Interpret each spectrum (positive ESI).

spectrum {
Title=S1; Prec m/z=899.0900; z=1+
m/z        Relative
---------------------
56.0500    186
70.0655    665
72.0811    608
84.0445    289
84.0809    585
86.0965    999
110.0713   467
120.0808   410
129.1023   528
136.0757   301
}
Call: Fragments with one fitting formula: 136.0757 C8H10NO+, 129.1023 C6H13N2O+, 120.0808 C8H10N+, 110.0713 C5H8N3+, 86.0965 C5H12N+, 84.0809 C5H10N+, 84.0445 C4H6NO+, 72.0811 C4H10N+, 70.0655 C4H8N+, 56.0500 C3H6N+. Possible markers: 136.0757 (tyrosine immonium), 120.0808 (phenylalanine immonium), 110.0713 (histidine immonium). tR 306 s.

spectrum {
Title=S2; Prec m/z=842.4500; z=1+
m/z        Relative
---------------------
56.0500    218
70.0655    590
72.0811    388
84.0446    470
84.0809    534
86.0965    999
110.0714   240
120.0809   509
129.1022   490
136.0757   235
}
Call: Fragments with one fitting formula: 136.0757 C8H10NO+, 129.1022 C6H13N2O+, 120.0809 C8H10N+, 110.0714 C5H8N3+, 86.0965 C5H12N+, 84.0809 C5H10N+, 84.0446 C4H6NO+, 72.0811 C4H10N+, 70.0655 C4H8N+, 56.0500 C3H6N+. Possible markers: 136.0757 (tyrosine immonium), 120.0809 (phenylalanine immonium), 110.0714 (histidine immonium). tR 308 s.

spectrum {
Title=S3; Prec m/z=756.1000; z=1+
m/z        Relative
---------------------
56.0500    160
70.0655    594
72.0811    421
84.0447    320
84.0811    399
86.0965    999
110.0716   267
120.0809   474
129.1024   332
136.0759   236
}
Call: Fragments with one fitting formula: 136.0759 C8H10NO+, 129.1024 C6H13N2O+, 120.0809 C8H10N+, 86.0965 C5H12N+, 84.0811 C5H10N+, 84.0447 C4H6NO+, 72.0811 C4H10N+, 70.0655 C4H8N+, 56.0500 C3H6N+. Possible markers: 136.0759 (tyrosine immonium), 120.0809 (phenylalanine immonium), 86.0965 (leucine or isoleucine immonium). tR 316 s.

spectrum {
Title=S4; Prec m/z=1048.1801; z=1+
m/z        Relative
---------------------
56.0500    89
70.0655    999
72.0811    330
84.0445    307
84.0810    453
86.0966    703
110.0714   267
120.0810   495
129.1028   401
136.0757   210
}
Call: Fragments with one fitting formula: 136.0757 C8H10NO+, 129.1028 C6H13N2O+, 120.0810 C8H10N+, 110.0714 C5H8N3+, 86.0966 C5H12N+, 84.0810 C5H10N+, 84.0445 C4H6NO+, 72.0811 C4H10N+, 70.0655 C4H8N+, 56.0500 C3H6N+. Possible markers: 136.0757 (tyrosine immonium), 120.0810 (phenylalanine immonium), 110.0714 (histidine immonium). tR 316 s.

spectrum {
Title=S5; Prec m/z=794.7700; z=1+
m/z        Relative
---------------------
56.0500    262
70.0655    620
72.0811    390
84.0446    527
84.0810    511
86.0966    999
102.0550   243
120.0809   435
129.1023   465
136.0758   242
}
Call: Fragments with one fitting formula: 136.0758 C8H10NO+, 129.1023 C6H13N2O+, 120.0809 C8H10N+, 102.0550 C4H8NO2+, 86.0966 C5H12N+, 84.0810 C5H10N+, 84.0446 C4H6NO+, 72.0811 C4H10N+, 70.0655 C4H8N+, 56.0500 C3H6N+. Possible markers: 136.0758 (tyrosine immonium), 120.0809 (phenylalanine immonium), 86.0966 (leucine or isoleucine immonium). tR 322 s.

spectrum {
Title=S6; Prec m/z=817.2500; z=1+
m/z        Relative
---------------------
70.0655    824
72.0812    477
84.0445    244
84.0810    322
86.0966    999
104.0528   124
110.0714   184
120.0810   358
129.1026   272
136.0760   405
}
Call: Fragments with one fitting formula: 136.0760 C8H10NO+, 129.1026 C6H13N2O+, 120.0810 C8H10N+, 110.0714 C5H8N3+, 86.0966 C5H12N+, 84.0810 C5H10N+, 84.0445 C4H6NO+, 72.0812 C4H10N+, 70.0655 C4H8N+. Possible markers: 136.0760 (tyrosine immonium), 120.0810 (phenylalanine immonium), 110.0714 (histidine immonium). tR 327 s.

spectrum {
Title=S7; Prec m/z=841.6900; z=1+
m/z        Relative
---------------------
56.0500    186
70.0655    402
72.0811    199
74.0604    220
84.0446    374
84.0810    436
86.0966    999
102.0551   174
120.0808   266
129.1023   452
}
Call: Fragments with one fitting formula: 129.1023 C6H13N2O+, 120.0808 C8H10N+, 102.0551 C4H8NO2+, 86.0966 C5H12N+, 84.0810 C5H10N+, 84.0446 C4H6NO+, 74.0604 C3H8NO+, 72.0811 C4H10N+, 70.0655 C4H8N+, 56.0500 C3H6N+. Possible markers: 120.0808 (phenylalanine immonium), 86.0966 (leucine or isoleucine immonium), 84.0810 (lysine or pipecolate immonium). tR 341 s.

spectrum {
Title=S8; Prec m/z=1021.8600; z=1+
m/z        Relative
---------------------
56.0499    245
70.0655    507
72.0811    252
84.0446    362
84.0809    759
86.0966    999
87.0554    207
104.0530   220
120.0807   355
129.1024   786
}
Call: Fragments with one fitting formula: 129.1024 C6H13N2O+, 120.0807 C8H10N+, 87.0554 C3H7N2O+, 86.0966 C5H12N+, 84.0809 C5H10N+, 84.0446 C4H6NO+, 72.0811 C4H10N+, 70.0655 C4H8N+, 56.0499 C3H6N+. Possible markers: 120.0807 (phenylalanine immonium), 86.0966 (leucine or isoleucine immonium), 84.0809 (lysine or pipecolate immonium). tR 343 s.

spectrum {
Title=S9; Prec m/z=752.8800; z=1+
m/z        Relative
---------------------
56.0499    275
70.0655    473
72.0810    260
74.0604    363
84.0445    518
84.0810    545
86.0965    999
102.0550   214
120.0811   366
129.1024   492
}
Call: Fragments with one fitting formula: 129.1024 C6H13N2O+, 120.0811 C8H10N+, 102.0550 C4H8NO2+, 86.0965 C5H12N+, 84.0810 C5H10N+, 84.0445 C4H6NO+, 74.0604 C3H8NO+, 72.0810 C4H10N+, 70.0655 C4H8N+, 56.0499 C3H6N+. Possible markers: 120.0811 (phenylalanine immonium), 86.0965 (leucine or isoleucine immonium), 84.0810 (lysine or pipecolate immonium). tR 365 s.

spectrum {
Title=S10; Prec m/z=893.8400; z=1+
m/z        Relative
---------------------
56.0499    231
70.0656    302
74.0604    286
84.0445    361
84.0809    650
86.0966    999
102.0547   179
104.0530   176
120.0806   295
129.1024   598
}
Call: Fragments with one fitting formula: 129.1024 C6H13N2O+, 120.0806 C8H10N+, 102.0547 C4H8NO2+, 86.0966 C5H12N+, 84.0809 C5H10N+, 84.0445 C4H6NO+, 74.0604 C3H8NO+, 70.0656 C4H8N+, 56.0499 C3H6N+. Possible markers: 120.0806 (phenylalanine immonium), 86.0966 (leucine or isoleucine immonium), 84.0809 (lysine or pipecolate immonium). tR 385 s.

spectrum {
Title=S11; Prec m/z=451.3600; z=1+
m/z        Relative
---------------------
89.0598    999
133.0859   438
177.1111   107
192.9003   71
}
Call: Best ion formula, uncertain: C24H51O7+. tR 410 s.

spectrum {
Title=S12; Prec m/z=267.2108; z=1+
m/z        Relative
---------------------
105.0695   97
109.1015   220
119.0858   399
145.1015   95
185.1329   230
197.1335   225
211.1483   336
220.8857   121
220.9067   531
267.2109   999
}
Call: The ion is C20H27+. tR 474 s.
Peak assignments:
  105.0695 = C8H9+
  109.1015 = C8H13+
  119.0858 = C9H11+
  145.1015 = C11H13+
  185.1329 = C14H17+ (loss of C6H10)
  197.1335 = C15H17+ (loss of C5H10)
  211.1483 = C16H19+ (loss of C4H8)
  267.2109 = C20H27+ (precursor)

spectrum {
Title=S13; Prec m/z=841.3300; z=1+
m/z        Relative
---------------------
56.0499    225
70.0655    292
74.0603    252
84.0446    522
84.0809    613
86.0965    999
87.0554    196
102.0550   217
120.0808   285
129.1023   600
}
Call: Fragments with one fitting formula: 129.1023 C6H13N2O+, 120.0808 C8H10N+, 102.0550 C4H8NO2+, 87.0554 C3H7N2O+, 86.0965 C5H12N+, 84.0809 C5H10N+, 84.0446 C4H6NO+, 74.0603 C3H8NO+, 70.0655 C4H8N+, 56.0499 C3H6N+. Possible markers: 120.0808 (phenylalanine immonium), 86.0965 (leucine or isoleucine immonium), 84.0809 (lysine or pipecolate immonium). tR 719 s.

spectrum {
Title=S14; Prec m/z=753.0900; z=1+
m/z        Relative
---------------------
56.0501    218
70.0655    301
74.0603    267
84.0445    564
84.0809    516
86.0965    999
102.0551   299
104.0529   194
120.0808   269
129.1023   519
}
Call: Fragments with one fitting formula: 129.1023 C6H13N2O+, 120.0808 C8H10N+, 102.0551 C4H8NO2+, 86.0965 C5H12N+, 84.0809 C5H10N+, 84.0445 C4H6NO+, 74.0603 C3H8NO+, 70.0655 C4H8N+, 56.0501 C3H6N+. Possible markers: 120.0808 (phenylalanine immonium), 86.0965 (leucine or isoleucine immonium), 84.0809 (lysine or pipecolate immonium). tR 719 s.

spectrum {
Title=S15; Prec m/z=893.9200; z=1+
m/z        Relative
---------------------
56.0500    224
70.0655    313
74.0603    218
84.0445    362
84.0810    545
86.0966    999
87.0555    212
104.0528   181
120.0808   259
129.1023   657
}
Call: Fragments with one fitting formula: 129.1023 C6H13N2O+, 120.0808 C8H10N+, 87.0555 C3H7N2O+, 86.0966 C5H12N+, 84.0810 C5H10N+, 84.0445 C4H6NO+, 74.0603 C3H8NO+, 70.0655 C4H8N+, 56.0500 C3H6N+. Possible markers: 120.0808 (phenylalanine immonium), 86.0966 (leucine or isoleucine immonium), 84.0810 (lysine or pipecolate immonium). tR 719 s.

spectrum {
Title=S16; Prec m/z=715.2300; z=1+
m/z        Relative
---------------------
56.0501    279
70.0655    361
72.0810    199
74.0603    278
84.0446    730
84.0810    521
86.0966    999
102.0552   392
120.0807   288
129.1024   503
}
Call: Fragments with one fitting formula: 129.1024 C6H13N2O+, 120.0807 C8H10N+, 102.0552 C4H8NO2+, 86.0966 C5H12N+, 84.0810 C5H10N+, 84.0446 C4H6NO+, 74.0603 C3H8NO+, 72.0810 C4H10N+, 70.0655 C4H8N+, 56.0501 C3H6N+. Possible markers: 120.0807 (phenylalanine immonium), 86.0966 (leucine or isoleucine immonium), 84.0810 (lysine or pipecolate immonium). tR 720 s.

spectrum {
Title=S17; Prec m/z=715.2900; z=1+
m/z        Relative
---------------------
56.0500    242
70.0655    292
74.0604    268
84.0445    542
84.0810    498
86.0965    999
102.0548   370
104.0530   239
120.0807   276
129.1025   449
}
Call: Fragments with one fitting formula: 129.1025 C6H13N2O+, 120.0807 C8H10N+, 102.0548 C4H8NO2+, 86.0965 C5H12N+, 84.0810 C5H10N+, 84.0445 C4H6NO+, 74.0604 C3H8NO+, 70.0655 C4H8N+, 56.0500 C3H6N+. Possible markers: 120.0807 (phenylalanine immonium), 86.0965 (leucine or isoleucine immonium), 84.0810 (lysine or pipecolate immonium). tR 721 s.

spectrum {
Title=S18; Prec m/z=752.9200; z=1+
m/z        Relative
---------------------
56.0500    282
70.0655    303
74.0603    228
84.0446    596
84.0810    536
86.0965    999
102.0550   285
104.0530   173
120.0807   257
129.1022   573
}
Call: Fragments with one fitting formula: 120.0807 C8H10N+, 102.0550 C4H8NO2+, 86.0965 C5H12N+, 84.0810 C5H10N+, 84.0446 C4H6NO+, 74.0603 C3H8NO+, 70.0655 C4H8N+, 56.0500 C3H6N+. Possible markers: 120.0807 (phenylalanine immonium), 86.0965 (leucine or isoleucine immonium), 84.0810 (lysine or pipecolate immonium). tR 722 s.

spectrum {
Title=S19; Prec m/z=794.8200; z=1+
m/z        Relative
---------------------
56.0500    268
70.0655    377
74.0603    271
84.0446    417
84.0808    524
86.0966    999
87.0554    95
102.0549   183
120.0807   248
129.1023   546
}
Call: Fragments with one fitting formula: 129.1023 C6H13N2O+, 120.0807 C8H10N+, 102.0549 C4H8NO2+, 87.0554 C3H7N2O+, 86.0966 C5H12N+, 84.0808 C5H10N+, 84.0446 C4H6NO+, 74.0603 C3H8NO+, 70.0655 C4H8N+, 56.0500 C3H6N+. Possible markers: 120.0807 (phenylalanine immonium), 86.0966 (leucine or isoleucine immonium), 84.0808 (lysine or pipecolate immonium). tR 723 s.

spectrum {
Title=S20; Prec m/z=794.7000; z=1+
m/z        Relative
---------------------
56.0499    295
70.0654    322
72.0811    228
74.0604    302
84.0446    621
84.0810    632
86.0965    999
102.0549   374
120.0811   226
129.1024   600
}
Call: Fragments with one fitting formula: 129.1024 C6H13N2O+, 120.0811 C8H10N+, 102.0549 C4H8NO2+, 86.0965 C5H12N+, 84.0810 C5H10N+, 84.0446 C4H6NO+, 74.0604 C3H8NO+, 72.0811 C4H10N+, 70.0654 C4H8N+, 56.0499 C3H6N+. Possible markers: 120.0811 (phenylalanine immonium), 86.0965 (leucine or isoleucine immonium), 84.0810 (lysine or pipecolate immonium). tR 723 s.

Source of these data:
Species: Mus musculus
Instrument: Q Exactive
Extract: methanol-water (1:1)
Method: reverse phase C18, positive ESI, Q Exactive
Material: liver
Data set: ABX 3D Mouse Plates 1-16
MassIVE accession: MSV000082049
